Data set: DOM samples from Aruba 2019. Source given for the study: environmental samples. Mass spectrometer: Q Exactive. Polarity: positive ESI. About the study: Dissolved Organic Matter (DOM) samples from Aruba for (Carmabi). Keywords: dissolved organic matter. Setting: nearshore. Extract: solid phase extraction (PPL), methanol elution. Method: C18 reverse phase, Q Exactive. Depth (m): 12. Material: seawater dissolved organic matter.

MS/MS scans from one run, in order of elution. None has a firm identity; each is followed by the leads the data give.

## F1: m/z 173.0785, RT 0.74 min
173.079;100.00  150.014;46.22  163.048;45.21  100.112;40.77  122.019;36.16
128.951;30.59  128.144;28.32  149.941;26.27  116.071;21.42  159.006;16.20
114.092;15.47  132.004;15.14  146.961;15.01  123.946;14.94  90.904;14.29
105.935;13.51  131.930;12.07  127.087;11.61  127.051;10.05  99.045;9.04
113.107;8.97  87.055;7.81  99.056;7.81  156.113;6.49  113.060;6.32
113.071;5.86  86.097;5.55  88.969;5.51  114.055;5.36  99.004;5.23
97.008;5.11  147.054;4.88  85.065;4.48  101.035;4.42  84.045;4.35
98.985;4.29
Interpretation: Small ions: 127.087 C6H11N2O+, 127.051 C5H7N2O2+, 116.071 C5H10NO2+, 114.055 C5H8NO2+, 113.071 C5H9N2O+, 101.035 C3H5N2O2+, 99.056 C4H7N2O+, 99.045 C5H7O2+.

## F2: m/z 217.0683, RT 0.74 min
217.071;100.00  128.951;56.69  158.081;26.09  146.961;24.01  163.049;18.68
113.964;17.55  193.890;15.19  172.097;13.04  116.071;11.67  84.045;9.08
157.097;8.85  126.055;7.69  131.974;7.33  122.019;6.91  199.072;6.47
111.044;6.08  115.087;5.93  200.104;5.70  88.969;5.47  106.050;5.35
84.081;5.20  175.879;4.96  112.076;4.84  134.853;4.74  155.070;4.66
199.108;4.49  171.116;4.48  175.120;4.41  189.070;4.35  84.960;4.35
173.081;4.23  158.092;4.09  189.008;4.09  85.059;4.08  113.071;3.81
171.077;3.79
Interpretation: Ion formula probably C7H14NaO6+. A better scan would help confirm this.

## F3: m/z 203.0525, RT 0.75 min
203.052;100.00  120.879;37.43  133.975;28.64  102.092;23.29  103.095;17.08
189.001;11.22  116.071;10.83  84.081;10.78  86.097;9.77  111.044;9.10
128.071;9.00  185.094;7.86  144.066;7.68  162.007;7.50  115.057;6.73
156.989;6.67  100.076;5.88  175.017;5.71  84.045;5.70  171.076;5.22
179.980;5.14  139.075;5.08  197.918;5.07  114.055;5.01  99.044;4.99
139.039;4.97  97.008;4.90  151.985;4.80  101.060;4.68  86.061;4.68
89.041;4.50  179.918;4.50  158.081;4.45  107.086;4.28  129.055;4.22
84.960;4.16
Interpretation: Small ions: 101.060 C5H9O2+, 84.045 C4H6NO+. Commonly read as 84.045 (glutamate or glutamine fragment), though other structures fit.

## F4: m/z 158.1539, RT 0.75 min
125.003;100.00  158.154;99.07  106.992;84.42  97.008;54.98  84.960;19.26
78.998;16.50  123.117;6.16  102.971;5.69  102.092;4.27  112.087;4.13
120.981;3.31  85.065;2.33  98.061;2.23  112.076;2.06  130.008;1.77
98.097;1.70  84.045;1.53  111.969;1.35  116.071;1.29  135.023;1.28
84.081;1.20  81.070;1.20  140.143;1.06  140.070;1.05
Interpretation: Ion formula probably C9H20NO+. A better scan would help confirm this. Some main peaks are unassigned, so the spectrum may be mixed.

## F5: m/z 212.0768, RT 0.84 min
194.066;100.00 [C6H12NO6+ (H2O lost)]  176.056;43.87 [C6H10NO5+ (2 H2O lost)]  120.048;21.61  171.014;10.40  170.030;3.43
153.003;2.54  212.076;1.18 [C6H14NO7+ precursor]  96.011;1.17  152.019;1.13  195.112;1.09
Interpretation: Ion formula probably C6H14NO7+. Another ion of the same compound would help confirm this.

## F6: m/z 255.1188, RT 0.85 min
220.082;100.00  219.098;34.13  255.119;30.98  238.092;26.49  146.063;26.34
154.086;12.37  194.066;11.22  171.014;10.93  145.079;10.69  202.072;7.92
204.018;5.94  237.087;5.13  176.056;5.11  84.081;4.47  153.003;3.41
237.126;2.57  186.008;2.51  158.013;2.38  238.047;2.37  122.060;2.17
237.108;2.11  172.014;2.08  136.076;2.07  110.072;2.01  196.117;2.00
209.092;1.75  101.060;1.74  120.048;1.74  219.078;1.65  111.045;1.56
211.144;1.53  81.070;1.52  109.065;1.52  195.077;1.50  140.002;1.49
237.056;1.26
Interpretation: Mass differences fit NH3 to 238.092, H2O + NH3 to 220.082, 2 H2O to 219.098.

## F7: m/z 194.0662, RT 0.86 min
176.056;100.00 [C6H10NO5+ (H2O lost)]  194.066;96.92 [C6H12NO6+ precursor]  170.030;14.66  135.044;10.67  171.014;10.52
148.076;8.89  176.107;6.75  127.039;6.28  99.044;6.23 [C5H7O2+ (CH5NO4 lost)]  85.029;5.89 [C4H5O2+]
86.097;5.08  152.020;4.90 [C3H6NO6+ (C3H6 lost)]  159.065;3.60  130.086;3.29  148.062;3.03
101.024;2.71  153.003;2.59  176.091;2.41  97.029;2.33  138.066;2.16
145.050;2.06  85.040;2.00  130.050;2.00  102.055;1.97  84.045;1.86
152.070;1.86  135.021;1.83  91.055;1.70  166.086;1.66  140.030;1.56
129.055;1.54  136.062;1.53  87.044;1.53  141.055;1.40  150.092;1.38
166.062;1.33
Interpretation: C6H12NO6+; most likely C6H11NO6 as [M+H]+. No structure assigned.

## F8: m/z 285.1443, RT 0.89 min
285.144;100.00 [C13H21N2O5+ precursor]  97.029;14.98 [C5H5O2+]  270.121;14.53 [C12H18N2O5+•]  197.092;14.23 [C9H13N2O3+ (C4H8O2 lost)]  252.110;11.60 [C12H16N2O4+•]
239.102;10.72 [C11H15N2O4+ (C2H6O lost)]  225.123;7.24 [C11H17N2O3+ (*N=C1CC(O)(CO)CC(NC=CC)=C1OC)]  239.139;6.87 [C12H19N2O3+ (CH2O2 lost)]  224.116;5.72 [C11H16N2O3+•]  226.131;3.18 [C11H18N2O3+•]
267.097;2.01  267.131;1.96  138.055;1.46 [C7H8NO2+]  195.113;1.43 [C10H15N2O2+ (C3H6O3 lost)]  253.118;1.20 [C12H17N2O4+ (CH4O lost)]
193.097;1.05 [C10H13N2O2+ (C3H8O3 lost)]  193.052;1.01  152.056;1.01 [C4H10NO5+]  249.123;1.00 [C13H17N2O3+ (2 H2O lost)]  178.086;0.99 [C10H12NO2+]
138.091;0.94 [C8H12NO+]  179.082;0.79 [C9H11N2O2+]  89.060;0.78 [C4H9O2+]  124.076;0.75 [C7H10NO+]  240.153;0.74
152.070;0.72 [C8H10NO2+]  134.060;0.71 [C8H8NO+]  196.097;0.67 [C10H14NO3+ (C3H7NO2 lost)]  223.108;0.66 [C11H15N2O3+ (C2H6O2 lost)]  114.055;0.65 [C5H8NO2+]
112.076;0.63 [C6H10NO+]  191.119;0.63 [C11H15N2O+ (C2H6O4 lost)]  117.055;0.63 [C5H9O3+]  142.086;0.61 [C7H12NO2+]  207.115;0.61
249.090;0.61
Interpretation: Likely Palythene, CC=CNC1=C(OC)C(=NCC(=O)O)CC(O)(CO)C1 (C13H20N2O5, [M+H]+). Likely class: Carboxylic acids and derivatives.
Ranked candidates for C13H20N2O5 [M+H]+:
Palythene, CC=CNC1=C(OC)C(=NCC(=O)O)CC(O)(CO)C1, p=73%
none of these, p=27%

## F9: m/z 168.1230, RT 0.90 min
89.060;100.00 [C4H9O2+ (*CCOCCO)]  151.096;49.71 [C6H15O4+ (NH3 lost)]  133.086;11.71 [C6H13O3+ (H2O + NH3 lost)]  107.071;6.05 [C4H11O3+ (*OCCOCCO)]  126.055;3.81
84.960;2.48  150.055;2.16  140.070;2.09  122.060;1.78  150.091;1.53
144.997;1.45
Interpretation: Likely Triethylene glycol, OCCOCCOCCO (C6H14O4, [M+NH4]+). Likely class: Organooxygen compounds.
Ranked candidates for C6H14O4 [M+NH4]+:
Triethylene glycol, OCCOCCOCCO, p=81%
none of these, p=19%

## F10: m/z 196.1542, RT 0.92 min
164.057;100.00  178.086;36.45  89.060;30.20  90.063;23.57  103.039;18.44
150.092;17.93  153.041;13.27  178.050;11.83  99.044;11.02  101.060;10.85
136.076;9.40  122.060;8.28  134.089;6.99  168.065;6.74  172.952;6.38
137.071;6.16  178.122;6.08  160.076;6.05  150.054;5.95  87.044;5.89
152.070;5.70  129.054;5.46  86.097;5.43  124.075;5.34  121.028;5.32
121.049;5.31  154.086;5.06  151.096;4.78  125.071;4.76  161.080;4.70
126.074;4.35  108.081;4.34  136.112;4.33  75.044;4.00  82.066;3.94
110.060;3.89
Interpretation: Ion formula probably C8H22NO4+. This spectrum alone may not be enough to confirm it.

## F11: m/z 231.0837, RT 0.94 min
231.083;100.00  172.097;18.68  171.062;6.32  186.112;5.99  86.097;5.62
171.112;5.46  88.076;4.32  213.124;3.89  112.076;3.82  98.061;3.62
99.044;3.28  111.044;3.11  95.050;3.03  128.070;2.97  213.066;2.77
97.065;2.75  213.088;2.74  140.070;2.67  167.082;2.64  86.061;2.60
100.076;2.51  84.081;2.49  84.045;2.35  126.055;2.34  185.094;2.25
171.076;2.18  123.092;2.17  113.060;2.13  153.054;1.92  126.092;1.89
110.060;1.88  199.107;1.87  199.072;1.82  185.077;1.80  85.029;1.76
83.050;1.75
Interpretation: Mass differences fit C2H4O2 to 171.062. Small ions: 171.076 C7H11N2O3+, 167.082 C8H11N2O2+, 140.070 C7H10NO2+, 128.070 C6H10NO2+, 126.092 C7H12NO+, 126.055 C6H8NO2+, 123.092 C7H11N2+, 112.076 C6H10NO+, 110.060 C6H8NO+, 100.076 C5H10NO+, 95.050 C6H7O+, 88.076 C4H10NO+, 84.081 C5H10N+.

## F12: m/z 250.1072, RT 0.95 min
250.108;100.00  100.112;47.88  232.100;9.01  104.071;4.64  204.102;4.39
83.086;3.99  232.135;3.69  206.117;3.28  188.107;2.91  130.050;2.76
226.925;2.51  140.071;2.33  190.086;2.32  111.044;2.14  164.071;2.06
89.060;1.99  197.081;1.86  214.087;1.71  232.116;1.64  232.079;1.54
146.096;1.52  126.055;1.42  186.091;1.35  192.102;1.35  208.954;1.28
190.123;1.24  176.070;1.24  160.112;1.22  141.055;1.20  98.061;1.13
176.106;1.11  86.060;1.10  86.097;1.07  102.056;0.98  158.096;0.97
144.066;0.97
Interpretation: Ion formula C13H16NO4+; adduct and structure open.

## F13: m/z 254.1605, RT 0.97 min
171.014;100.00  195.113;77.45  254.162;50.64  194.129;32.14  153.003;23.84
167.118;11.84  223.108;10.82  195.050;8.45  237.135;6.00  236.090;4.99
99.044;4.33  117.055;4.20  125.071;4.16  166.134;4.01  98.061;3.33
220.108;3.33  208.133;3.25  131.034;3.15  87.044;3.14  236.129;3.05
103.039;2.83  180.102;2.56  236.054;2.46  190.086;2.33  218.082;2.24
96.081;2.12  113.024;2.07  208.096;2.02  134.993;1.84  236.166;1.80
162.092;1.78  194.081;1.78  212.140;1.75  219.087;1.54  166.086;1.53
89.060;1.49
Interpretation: C11H20N5O2+; most likely C11H19N5O2 as [M+H]+. No structure assigned.

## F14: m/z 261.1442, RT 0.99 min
86.097;100.00 [C5H12N+]  172.043;29.99  148.060;23.15 [C5H10NO4+]  219.134;19.68 [C9H19N2O4+ (C2H2O lost)]  140.070;6.75 [C7H10NO2+]
101.042;6.50  130.050;6.33 [C5H8NO3+]  243.135;5.53 [C11H19N2O4+ (H2O lost)]  125.071;4.42 [C6H9N2O+]  127.021;4.11
244.064;4.08  84.045;4.03 [C4H6NO+]  215.084;3.98  201.125;3.87  112.076;3.77
84.081;2.97  102.055;2.90  155.016;2.87  130.087;2.70  198.058;2.49
139.086;2.46  155.118;2.27  243.080;2.26  217.135;2.23  197.076;2.18
99.044;2.00  215.107;1.97  85.029;1.96  128.071;1.95  98.061;1.95
152.070;1.89  109.065;1.87  125.060;1.82  141.055;1.82  202.107;1.71
116.071;1.68
Interpretation: Tentatively Isoleucylglutamate, CCC(C)C(N)C(=O)NC(CCC(=O)O)C(=O)O or a related isomer (C11H20N2O5, [M+H]+). Likely class: Carboxylic acids and derivatives.

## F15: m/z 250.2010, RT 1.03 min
100.113;100.00 [C6H14N+]  83.086;7.88 [C6H11+]  104.071;4.22 [C4H10NO2+]  232.097;1.99  204.102;1.38
232.136;1.32
Interpretation: [M+H]+ of C12H27NO4; best candidate, uncertain: 2-[2-[2-(6-aminohexoxy)ethoxy]ethoxy]ethanol, NCCCCCCOCCOCCOCCO. Likely class: Organooxygen compounds.
Ranked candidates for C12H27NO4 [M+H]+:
2-[2-[2-(6-aminohexoxy)ethoxy]ethoxy]ethanol, NCCCCCCOCCOCCOCCO, p=52%
none of these, p=48%

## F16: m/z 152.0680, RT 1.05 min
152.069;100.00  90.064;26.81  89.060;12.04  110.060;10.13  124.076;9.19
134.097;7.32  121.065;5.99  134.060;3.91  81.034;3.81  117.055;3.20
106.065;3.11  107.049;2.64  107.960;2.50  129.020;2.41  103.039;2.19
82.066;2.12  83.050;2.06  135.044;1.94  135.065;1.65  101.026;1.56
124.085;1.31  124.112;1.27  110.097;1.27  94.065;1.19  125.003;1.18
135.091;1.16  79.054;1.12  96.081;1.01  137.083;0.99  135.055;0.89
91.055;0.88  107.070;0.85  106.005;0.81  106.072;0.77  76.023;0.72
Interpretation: Small ions: 110.060 C6H8NO+, 89.060 C4H9O2+, 83.050 C5H7O+, 82.066 C5H8N+. Commonly read as 89.060 (polyethylene glycol unit), though other structures fit.
